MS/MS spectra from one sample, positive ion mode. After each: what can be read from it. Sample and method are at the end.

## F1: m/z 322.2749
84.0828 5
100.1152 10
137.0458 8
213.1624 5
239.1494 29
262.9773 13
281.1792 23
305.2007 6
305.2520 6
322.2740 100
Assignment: C20H36NO2+; most likely C20H35NO2 as [M+H]+. No structure assigned. Elutes at 1.8 min.

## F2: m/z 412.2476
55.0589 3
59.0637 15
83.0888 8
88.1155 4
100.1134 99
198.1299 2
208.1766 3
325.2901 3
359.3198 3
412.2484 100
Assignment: By mass alone: 100.1134 C6H14N+. Candidate ion formulas, none certain: C25H34NO4+ 0.18. Elutes at 1.9 min.

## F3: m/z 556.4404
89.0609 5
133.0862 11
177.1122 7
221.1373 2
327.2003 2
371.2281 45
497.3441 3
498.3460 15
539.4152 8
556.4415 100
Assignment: Likely Octaethylene glycol monododecyl ether, CCCCCCCCCCCCOCCOCCOCCOCCOCCOCCOCCOCCO or a close isomer (C28H58O9, [M+NH4]+). Class: Organooxygen compounds. (p = 0.72). Elutes at 1.6 min.
Peak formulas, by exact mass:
  89.0609: C4H9O2+
  133.0862: C6H13O3+
  177.1122: C8H17O4+
  327.2003: C14H31O8+
  371.2281: C16H35O9+
  539.4152: C28H59O9+ loss of NH3
  556.4415: C28H62NO9+ (precursor)
Possible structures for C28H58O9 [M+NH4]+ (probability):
  Octaethylene glycol monododecyl ether, CCCCCCCCCCCCOCCOCCOCCOCCOCCOCCOCCOCCO (72%)
  other (28%)

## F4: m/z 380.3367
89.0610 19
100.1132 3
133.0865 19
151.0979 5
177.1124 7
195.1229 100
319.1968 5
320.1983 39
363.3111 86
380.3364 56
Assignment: Likely 3,6,9,12-Tetraoxatetracosan-1-ol, CCCCCCCCCCCCOCCOCCOCCOCCO or a close isomer (C20H42O5, [M+NH4]+). Class: Organooxygen compounds. (p = 0.76). Elutes at 1.8 min.
Peak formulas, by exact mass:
  151.0979: C6H15O4+
  195.1229: C8H19O5+
  363.3111: C20H43O5+ loss of NH3
  380.3364: C20H46NO5+ (precursor)
Possible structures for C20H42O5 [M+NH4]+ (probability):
  3,6,9,12-Tetraoxatetracosan-1-ol, CCCCCCCCCCCCOCCOCCOCCOCCO (76%)
  2-[2-[2-[2-(3-methylundecoxy)ethoxy]ethoxy]ethoxy]ethanol, CCCCCCCCC(C)CCOCCOCCOCCOCCO (4%)
  other (20%)

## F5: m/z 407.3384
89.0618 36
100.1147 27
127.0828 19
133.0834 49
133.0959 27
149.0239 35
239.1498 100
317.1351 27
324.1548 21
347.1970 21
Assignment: No confident match or formula. Elutes at 1.7 min.

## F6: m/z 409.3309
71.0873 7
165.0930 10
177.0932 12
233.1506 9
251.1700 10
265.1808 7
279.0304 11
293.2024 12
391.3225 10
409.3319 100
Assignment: Best ion formula, uncertain: C25H45O4+. A better scan would help confirm this. Elutes at 1.9 min.

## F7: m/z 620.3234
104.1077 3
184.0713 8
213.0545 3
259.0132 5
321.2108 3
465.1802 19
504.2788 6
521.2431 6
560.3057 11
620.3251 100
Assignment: Precursor loses C2H4O2 to 560.3057. By mass alone: 104.1077 C5H14NO+. Elutes at 1.8 min.

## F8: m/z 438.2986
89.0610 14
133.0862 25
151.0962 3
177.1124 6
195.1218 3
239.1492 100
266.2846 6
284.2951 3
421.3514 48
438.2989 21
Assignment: Best ion formula, uncertain: C21H45NO6P+. Elutes at 2.0 min.

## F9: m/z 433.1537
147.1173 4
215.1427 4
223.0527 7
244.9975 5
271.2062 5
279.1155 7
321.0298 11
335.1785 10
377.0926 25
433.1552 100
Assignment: Precursor loses C4H8 to 377.0926, H3PO4 to 335.1785. By mass alone: 147.1173 C11H15+. Candidate ion formulas, none certain: C24H27NaO4P+ 0.09. Elutes at 2.0 min.

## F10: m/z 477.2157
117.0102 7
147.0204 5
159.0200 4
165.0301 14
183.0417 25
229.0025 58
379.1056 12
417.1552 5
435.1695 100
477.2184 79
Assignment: Best ion formula, uncertain: C22H39O7P2+. Class: Benzene and substituted derivatives. (p = 0.74). Elutes at 1.8 min.
Peak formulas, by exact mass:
  147.0204: C5H8O3P+
  229.0025: C5H11O6P2+
  379.1056: C15H25O7P2+ loss of C7H14
  435.1695: C19H33O7P2+ loss of C3H6
  477.2184: C22H39O7P2+ (precursor)

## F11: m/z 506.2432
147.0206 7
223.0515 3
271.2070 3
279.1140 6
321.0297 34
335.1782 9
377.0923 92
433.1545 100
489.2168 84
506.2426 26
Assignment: C23H42NO7P2+; most likely C23H38O7P2 as [M+NH4]+. No structure assigned. (p = 0.81). Elutes at 2.1 min.
Peak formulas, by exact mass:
  147.0206: C5H8O3P+
  321.0297: C11H15O7P2+
  335.1782: C19H28O3P+
  377.0923: C15H23O7P2+
  433.1545: C19H31O7P2+ loss of C4H11N
  489.2168: C23H39O7P2+ loss of NH3
  506.2426: C23H42NO7P2+ (precursor)
Possible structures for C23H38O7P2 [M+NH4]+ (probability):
  CC(C)(C)c1cc(C(C)(C)C)c(OP2OCC3(CO2)COP(=O)(O)OC3)c(C(C)(C)C)c1 (in silico) (18%)
  other (82%)

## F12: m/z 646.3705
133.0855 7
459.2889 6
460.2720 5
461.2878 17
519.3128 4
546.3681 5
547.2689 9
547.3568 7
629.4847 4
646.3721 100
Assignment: Unassigned. Elutes at 1.6 min.

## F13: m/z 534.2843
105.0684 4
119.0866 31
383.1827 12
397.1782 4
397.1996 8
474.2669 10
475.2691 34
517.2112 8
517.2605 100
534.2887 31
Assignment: Precursor loses NH3 to 517.2605, C2H4O2 to 474.2669. By mass alone: 119.0866 C9H11+. Elutes at 1.9 min.

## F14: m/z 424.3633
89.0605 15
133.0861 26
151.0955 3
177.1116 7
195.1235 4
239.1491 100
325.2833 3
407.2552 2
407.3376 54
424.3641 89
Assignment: Likely Laureth-5, CCCCCCCCCCCCOCCOCCOCCOCCOCCO or a close isomer (C22H46O6, [M+NH4]+). (p = 0.78). Elutes at 1.7 min.
Peak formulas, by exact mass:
  239.1491: C10H23O6+
  407.3376: C22H47O6+ loss of NH3
  424.3641: C22H50NO6+ (precursor)
Possible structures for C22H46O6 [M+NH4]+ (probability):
  Laureth-5, CCCCCCCCCCCCOCCOCCOCCOCCOCCO (78%)
  CCCCCCCCCCC(C)OCCOCCOCCOCCOCCO (4%)
  other (18%)

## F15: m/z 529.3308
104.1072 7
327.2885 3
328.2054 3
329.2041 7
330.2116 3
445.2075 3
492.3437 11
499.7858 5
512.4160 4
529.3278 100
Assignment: By mass alone: 104.1072 C5H14NO+. Possible markers: 104.1072 (choline). Elutes at 2.0 min.

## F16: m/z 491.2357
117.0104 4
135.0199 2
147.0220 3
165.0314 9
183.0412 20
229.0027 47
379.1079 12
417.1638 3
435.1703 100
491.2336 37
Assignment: Best ion formula, uncertain: C23H41O7P2+. Class: Benzene and substituted derivatives. (p = 0.59). Elutes at 1.7 min.
Peak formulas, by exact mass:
  165.0314: C5H10O4P+
  229.0027: C5H11O6P2+
  379.1079: C15H25O7P2+
  435.1703: C19H33O7P2+ loss of C4H8
  491.2336: C23H41O7P2+ (precursor)

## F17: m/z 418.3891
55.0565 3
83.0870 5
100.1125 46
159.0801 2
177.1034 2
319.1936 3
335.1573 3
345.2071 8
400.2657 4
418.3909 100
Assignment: By mass alone: 100.1125 C6H14N+. Candidate ion formulas, none certain: C24H52NO4+ 0.26. Elutes at 1.8 min.

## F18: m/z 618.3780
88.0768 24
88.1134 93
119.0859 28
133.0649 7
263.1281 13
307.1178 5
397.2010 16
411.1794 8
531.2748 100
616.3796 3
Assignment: By mass alone: 119.0859 C9H11+, 88.1134 C5H14N+, 88.0768 C4H10NO+. Candidate ion formulas, none certain: C31H57NO9P+ 0.21. Elutes at 2.0 min.

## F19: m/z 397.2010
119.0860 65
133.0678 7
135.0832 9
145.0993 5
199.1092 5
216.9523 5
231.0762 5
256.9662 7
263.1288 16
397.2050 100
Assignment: The ion is C24H29O5+. A better scan would help confirm this. (p = 0.94). Elutes at 2.1 min.
Peak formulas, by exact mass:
  119.0860: C9H11+
  263.1288: C15H19O4+
  397.2050: C24H29O5+ (precursor)
Possible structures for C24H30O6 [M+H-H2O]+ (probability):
  Dimethyldibenzylidene sorbitol, Cc1ccc(C2OC3COC(c4ccc(C)c(C)c4)OC3C(C(O)CO)O2)cc1C (17%)
  Cc1ccc(C)c(C2OC3COC(c4cc(C)ccc4C)OC3C(C(O)CO)O2)c1 (6%)
  other (77%)

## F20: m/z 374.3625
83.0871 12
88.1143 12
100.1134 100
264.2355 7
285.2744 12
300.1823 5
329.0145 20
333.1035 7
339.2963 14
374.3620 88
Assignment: Best ion formula, uncertain: C22H48NO3+. A better scan would help confirm this. (p = 0.87). Elutes at 1.9 min.
Peak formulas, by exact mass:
  100.1134: C6H14N+
  374.3620: C22H48NO3+ (precursor)
Possible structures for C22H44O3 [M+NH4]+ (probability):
  Methyl 21-hydroxyheneicosanoate, COC(=O)CCCCCCCCCCCCCCCCCCCCO (10%)
  22-hydroxydocosanoate, O=C(O)CCCCCCCCCCCCCCCCCCCCCO (6%)
  other (84%)

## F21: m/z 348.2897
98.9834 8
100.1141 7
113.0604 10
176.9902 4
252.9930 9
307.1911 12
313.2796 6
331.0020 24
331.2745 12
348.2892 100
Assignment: The ion is C22H38NO2+. A better scan would help confirm this. Elutes at 2.0 min.

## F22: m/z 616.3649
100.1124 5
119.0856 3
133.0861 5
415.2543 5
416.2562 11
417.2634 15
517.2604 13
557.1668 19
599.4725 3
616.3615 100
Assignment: By mass alone: 119.0856 C9H11+, 100.1124 C6H14N+. Elutes at 1.8 min.

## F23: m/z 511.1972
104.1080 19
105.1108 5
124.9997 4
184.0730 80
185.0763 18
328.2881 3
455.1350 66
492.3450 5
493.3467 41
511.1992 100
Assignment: Precursor loses C4H8 to 455.1350. By mass alone: 104.1080 C5H14NO+. Possible markers: 104.1080 (choline). Elutes at 2.1 min.

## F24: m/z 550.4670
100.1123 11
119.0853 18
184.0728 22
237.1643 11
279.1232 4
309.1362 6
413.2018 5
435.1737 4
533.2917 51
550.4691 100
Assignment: By mass alone: 119.0853 C9H11+, 100.1123 C6H14N+. Elutes at 1.7 min.

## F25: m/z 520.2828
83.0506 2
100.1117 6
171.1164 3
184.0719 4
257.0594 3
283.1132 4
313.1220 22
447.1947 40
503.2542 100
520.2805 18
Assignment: By mass alone: 100.1117 C6H14N+. Candidate ion formulas, none certain: C30H38N3O5+ 0.14. Elutes at 2.0 min.

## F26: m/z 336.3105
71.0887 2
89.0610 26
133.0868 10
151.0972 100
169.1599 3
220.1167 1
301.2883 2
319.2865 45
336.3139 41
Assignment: Likely Triethylene Glycol Monododecyl Ether, CCCCCCCCCCCCOCCOCCOCCO or a close isomer (C18H38O4, [M+NH4]+). (p = 0.80). Elutes at 1.8 min.
Peak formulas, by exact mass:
  151.0972: C6H15O4+
  319.2865: C18H39O4+ loss of NH3
  336.3139: C18H42NO4+ (precursor)
Possible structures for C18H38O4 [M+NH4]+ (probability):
  Triethylene Glycol Monododecyl Ether, CCCCCCCCCCCCOCCOCCOCCO (80%)
  2-[2-[2-(10-methylundecoxy)ethoxy]ethoxy]ethanol, CC(C)CCCCCCCCCOCCOCCOCCO (3%)
  other (17%)

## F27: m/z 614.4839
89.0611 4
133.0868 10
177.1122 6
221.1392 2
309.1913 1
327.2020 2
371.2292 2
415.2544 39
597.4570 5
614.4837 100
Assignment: C31H68NO10+; most likely C31H64O10 as [M+NH4]+. No structure assigned. (p = 0.85). Elutes at 1.8 min.
Peak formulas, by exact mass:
  133.0868: C6H13O3+
  177.1122: C8H17O4+
  221.1392: C10H21O5+
  371.2292: C16H35O9+
  415.2544: C18H39O10+
  597.4570: C31H65O10+ loss of NH3
  614.4837: C31H68NO10+ (precursor)
Possible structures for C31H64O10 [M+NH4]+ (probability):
  CCCCCCCCCCCCCOCCOCCOCCOCCOCCOCCOCCOCCOCCO (5%)
  CCCCCCCC(CCCCC)OCCOCCOCCOCCOCCOCCOCCOCCOCCO (5%)
  CCCCCCCCCCCC(C)OCCOCCOCCOCCOCCOCCOCCOCCOCCO (in silico) (3%)
  other (87%)

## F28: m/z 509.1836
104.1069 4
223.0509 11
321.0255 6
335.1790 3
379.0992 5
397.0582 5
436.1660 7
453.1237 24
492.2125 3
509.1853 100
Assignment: Precursor loses C4H8 to 453.1237. By mass alone: 104.1069 C5H14NO+. Possible markers: 104.1069 (choline). Elutes at 2.1 min.

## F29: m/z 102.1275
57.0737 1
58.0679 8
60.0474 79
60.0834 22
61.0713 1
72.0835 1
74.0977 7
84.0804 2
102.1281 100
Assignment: Best ion formula, uncertain: C6H16N+. Elutes at 1.9 min.

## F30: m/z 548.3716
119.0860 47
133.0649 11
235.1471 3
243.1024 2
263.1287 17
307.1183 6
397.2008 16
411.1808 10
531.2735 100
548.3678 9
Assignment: The ion is C28H55NO7P+. Some main peaks are unassigned, so the spectrum may be mixed. Elutes at 2.0 min.

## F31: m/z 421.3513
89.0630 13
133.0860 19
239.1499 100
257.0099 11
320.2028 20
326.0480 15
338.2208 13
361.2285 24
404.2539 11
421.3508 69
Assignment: C23H49O6+; most likely C23H48O6 as [M+H]+. No structure assigned. A better scan would help confirm this. (p = 0.72). Elutes at 2.1 min.
Peak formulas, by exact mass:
  239.1499: C10H23O6+
  421.3508: C23H49O6+ (precursor)
Possible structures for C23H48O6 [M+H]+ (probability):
  2-[2-[2-[2-(2-tridecoxyethoxy)ethoxy]ethoxy]ethoxy]ethanol, CCCCCCCCCCCCCOCCOCCOCCOCCOCCO (7%)
  CCCCCCCCCC(CCC)OCCOCCOCCOCCOCCO (5%)
  other (88%)

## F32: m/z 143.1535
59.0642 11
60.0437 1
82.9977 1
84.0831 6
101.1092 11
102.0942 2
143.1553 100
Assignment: Best ion formula, uncertain: C8H19N2+. The call may need more than this one scan. Elutes at 1.8 min.

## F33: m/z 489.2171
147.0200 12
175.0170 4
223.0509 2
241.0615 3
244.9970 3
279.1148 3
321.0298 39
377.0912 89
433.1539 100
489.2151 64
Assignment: Best ion formula, uncertain: C23H39O7P2+. Another ion of the same compound would help confirm this. (p = 0.80). Elutes at 2.1 min.
Peak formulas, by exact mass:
  147.0200: C5H8O3P+
  321.0298: C11H15O7P2+
  377.0912: C15H23O7P2+
  433.1539: C19H31O7P2+ loss of C4H8
  489.2151: C23H39O7P2+ (precursor)

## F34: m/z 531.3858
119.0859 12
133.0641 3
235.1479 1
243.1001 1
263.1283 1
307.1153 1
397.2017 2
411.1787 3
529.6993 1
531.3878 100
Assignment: C27H56NaO8+; most likely C27H56O8 as [M+Na]+. No structure assigned. Another ion of the same compound would help confirm this. (p = 0.86). Elutes at 2.0 min.
Peak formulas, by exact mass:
  119.0859: C9H11+
  133.0641: C9H9O+
  531.3878: C27H56NaO8+ (precursor)

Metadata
Organism or sample type: Homo sapiens
Run details: treatment: rest; clinical group: healthy control; method: reversed-phase LC-MS, positive mode, QTOF; material: plasma
Study: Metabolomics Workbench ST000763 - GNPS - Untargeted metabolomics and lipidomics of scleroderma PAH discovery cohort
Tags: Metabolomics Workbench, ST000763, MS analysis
